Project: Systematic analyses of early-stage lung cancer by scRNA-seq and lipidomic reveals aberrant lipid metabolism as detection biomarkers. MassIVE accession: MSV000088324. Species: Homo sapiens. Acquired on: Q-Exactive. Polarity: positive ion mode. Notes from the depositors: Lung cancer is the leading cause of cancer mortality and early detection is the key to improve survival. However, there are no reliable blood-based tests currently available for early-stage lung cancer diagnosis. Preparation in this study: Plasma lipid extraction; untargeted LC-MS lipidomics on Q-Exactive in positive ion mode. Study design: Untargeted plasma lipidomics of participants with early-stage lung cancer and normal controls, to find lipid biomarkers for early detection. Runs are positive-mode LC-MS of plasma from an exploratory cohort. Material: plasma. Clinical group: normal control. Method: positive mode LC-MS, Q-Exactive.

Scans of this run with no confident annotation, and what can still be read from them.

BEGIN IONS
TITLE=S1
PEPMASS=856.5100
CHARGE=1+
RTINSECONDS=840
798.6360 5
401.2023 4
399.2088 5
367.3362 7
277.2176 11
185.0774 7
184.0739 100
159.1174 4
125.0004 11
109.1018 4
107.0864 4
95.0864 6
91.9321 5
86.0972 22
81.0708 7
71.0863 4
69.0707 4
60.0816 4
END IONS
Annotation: Small ions: 95.0864 C7H11+, 86.0972 C5H12N+, 81.0708 C6H9+.

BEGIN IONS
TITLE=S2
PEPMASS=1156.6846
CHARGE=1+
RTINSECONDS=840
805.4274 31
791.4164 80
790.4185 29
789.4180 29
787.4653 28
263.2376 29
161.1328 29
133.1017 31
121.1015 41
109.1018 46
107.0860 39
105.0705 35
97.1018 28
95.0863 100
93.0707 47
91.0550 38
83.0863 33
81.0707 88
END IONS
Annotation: Small ions: 133.1017 C10H13+, 121.1015 C9H13+, 109.1018 C8H13+, 107.0860 C8H11+, 105.0705 C8H9+, 97.1018 C7H13+, 95.0863 C7H11+, 93.0707 C7H9+, 91.0550 C7H7+, 83.0863 C6H11+, 81.0707 C6H9+. Possible markers: 91.0550 (benzyl or tropylium).

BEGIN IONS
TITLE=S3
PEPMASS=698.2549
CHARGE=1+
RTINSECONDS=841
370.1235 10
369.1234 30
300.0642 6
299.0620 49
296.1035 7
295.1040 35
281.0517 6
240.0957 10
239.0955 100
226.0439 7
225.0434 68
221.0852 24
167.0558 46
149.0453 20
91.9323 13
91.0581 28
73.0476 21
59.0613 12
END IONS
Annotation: Likely siloxane background ion. Estimated probability 0.95.

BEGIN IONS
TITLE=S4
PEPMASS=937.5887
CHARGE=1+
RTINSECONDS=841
937.5939 2 precursor
920.5885 5
919.5848 15 C50H84N2O11P+ (loss of H2O)
918.5906 4
879.6886 3
878.6934 7
186.0782 3
185.0774 10
184.0739 100 C5H15NO4P+
125.0005 11 C2H6O4P+
104.1077 5 C5H14NO+
98.9848 2
91.9303 3
87.1004 2
86.0973 21 C5H12N+
71.0737 2
END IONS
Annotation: Best ion formula, uncertain: C50H86N2O12P+. Class: Glycerophospholipids. Estimated probability 0.61.

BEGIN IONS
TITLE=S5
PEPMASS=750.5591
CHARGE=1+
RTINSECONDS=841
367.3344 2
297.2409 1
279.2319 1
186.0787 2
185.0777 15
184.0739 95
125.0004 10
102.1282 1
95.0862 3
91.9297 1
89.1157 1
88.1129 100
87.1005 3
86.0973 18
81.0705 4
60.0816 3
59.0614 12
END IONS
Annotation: Small ions: 88.1129 C5H14N+, 86.0973 C5H12N+, 59.0614 C2H7N2+.

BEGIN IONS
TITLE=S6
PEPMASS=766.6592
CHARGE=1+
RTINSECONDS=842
766.6591 23 precursor
586.5946 7 C40H76NO+
367.3363 3
282.2799 7 C18H36NO+
279.2321 4
265.2727 11
264.2691 100 C18H34N+
252.2695 9 C17H34N+
184.0739 13 C9H12O4+•
102.1284 8 C6H16N+
95.0863 5 C7H11+
91.9302 4
82.0660 8 C5H8N+
81.0707 5 C6H9+
71.0865 3
69.0706 3
67.0551 4
59.0609 4
END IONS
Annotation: A weak lead: HexCer 40:1;O2, C46H89NO8, [M+H-H2O]+. Estimated probability 0.54.

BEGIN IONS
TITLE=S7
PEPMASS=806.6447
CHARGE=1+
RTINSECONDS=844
806.6527 92 precursor
749.6292 1
748.6331 5
624.5725 4
385.3466 1
277.2162 1
185.0777 4
184.0739 100 C5H15NO4P+
146.9821 6
125.0002 8 C2H6O4P+
109.1017 1
104.1080 3
95.0862 2
88.1130 4
86.0972 19 C5H12N+
81.0707 3
60.0817 3
59.0613 29
END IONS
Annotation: Best ion formula, uncertain: C48H89NO6P+. Another ion of the same compound would help confirm this. Estimated probability 0.67.

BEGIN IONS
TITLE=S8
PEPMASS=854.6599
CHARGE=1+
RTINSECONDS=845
796.6158 1
186.0787 1
185.0776 8
184.0739 100 C5H15NO4P+
125.0003 10 C2H6O4P+
104.1077 2
87.1006 1
86.0972 17 C5H12N+
71.0739 1
60.0817 3
END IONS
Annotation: Best ion formula, uncertain: C49H93NO8P+. Estimated probability 0.85.

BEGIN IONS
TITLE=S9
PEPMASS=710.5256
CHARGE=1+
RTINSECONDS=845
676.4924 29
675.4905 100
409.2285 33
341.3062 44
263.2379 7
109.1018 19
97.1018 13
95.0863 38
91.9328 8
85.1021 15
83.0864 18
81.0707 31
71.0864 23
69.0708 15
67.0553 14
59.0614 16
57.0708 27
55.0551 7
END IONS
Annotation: Neutral losses: H2O + NH3 to 675.4905. Small ions: 109.1018 C8H13+, 97.1018 C7H13+, 95.0863 C7H11+, 85.1021 C6H13+, 83.0864 C6H11+, 81.0707 C6H9+, 71.0864 C5H11+, 69.0708 C5H9+, 67.0553 C5H7+, 59.0614 C2H7N2+, 57.0708 C4H9+, 55.0551 C4H7+.

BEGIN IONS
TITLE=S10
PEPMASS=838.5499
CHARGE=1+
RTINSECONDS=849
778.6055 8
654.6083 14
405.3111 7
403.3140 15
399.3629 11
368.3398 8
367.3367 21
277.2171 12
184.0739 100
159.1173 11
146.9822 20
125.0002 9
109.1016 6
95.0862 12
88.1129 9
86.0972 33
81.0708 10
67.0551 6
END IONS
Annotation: Small ions: 109.1016 C8H13+, 95.0862 C7H11+, 88.1129 C5H14N+, 86.0972 C5H12N+, 81.0708 C6H9+, 67.0551 C5H7+.

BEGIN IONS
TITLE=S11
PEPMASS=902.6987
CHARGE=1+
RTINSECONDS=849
902.7010 11 precursor
835.6687 24 C50H92O7P+ (loss of C4H5N)
776.5983 5 C46H83NO6P+
652.6017 19
185.0777 4
184.0739 100 C5H15NO4P+
146.9823 6
125.0003 12 C2H6O4P+
104.1078 2
91.9324 2
88.1128 2
86.0973 25 C5H12N+
71.0738 2
END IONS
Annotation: C54H97NO7P+; most likely C54H96NO7P as [M+H]+. No structure assigned. Estimated probability 0.86.

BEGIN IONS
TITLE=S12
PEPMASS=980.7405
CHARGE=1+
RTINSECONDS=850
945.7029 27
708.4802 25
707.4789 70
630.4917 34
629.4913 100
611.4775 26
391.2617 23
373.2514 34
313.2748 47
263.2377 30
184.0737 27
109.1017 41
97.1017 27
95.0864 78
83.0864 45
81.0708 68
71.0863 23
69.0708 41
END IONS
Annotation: Neutral losses: H2O + NH3 to 945.7029. Small ions: 109.1017 C8H13+, 97.1017 C7H13+, 95.0864 C7H11+, 83.0864 C6H11+, 81.0708 C6H9+, 71.0863 C5H11+, 69.0708 C5H9+.

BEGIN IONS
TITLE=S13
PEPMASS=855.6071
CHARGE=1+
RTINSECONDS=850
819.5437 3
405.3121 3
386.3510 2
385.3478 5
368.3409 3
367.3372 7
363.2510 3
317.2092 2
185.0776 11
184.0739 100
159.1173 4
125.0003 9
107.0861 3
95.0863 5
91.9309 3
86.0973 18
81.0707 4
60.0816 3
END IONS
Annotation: Small ions: 95.0863 C7H11+, 86.0973 C5H12N+.

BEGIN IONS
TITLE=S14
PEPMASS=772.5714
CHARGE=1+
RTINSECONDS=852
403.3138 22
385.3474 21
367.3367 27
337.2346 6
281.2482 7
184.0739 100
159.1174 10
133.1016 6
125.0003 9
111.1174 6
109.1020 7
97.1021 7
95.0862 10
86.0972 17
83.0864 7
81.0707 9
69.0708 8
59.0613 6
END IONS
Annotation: Small ions: 159.1174 C12H15+, 133.1016 C10H13+, 111.1174 C8H15+, 109.1020 C8H13+, 97.1021 C7H13+, 95.0862 C7H11+, 86.0972 C5H12N+, 83.0864 C6H11+, 81.0707 C6H9+, 69.0708 C5H9+, 59.0613 C2H7N2+.

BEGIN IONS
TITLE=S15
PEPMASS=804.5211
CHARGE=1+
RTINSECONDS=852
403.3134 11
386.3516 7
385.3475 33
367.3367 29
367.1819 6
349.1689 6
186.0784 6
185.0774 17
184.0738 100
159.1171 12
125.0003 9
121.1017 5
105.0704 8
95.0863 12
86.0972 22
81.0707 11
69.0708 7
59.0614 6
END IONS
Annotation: Small ions: 121.1017 C9H13+, 105.0704 C8H9+, 95.0863 C7H11+, 86.0972 C5H12N+, 81.0707 C6H9+, 69.0708 C5H9+, 59.0614 C2H7N2+.
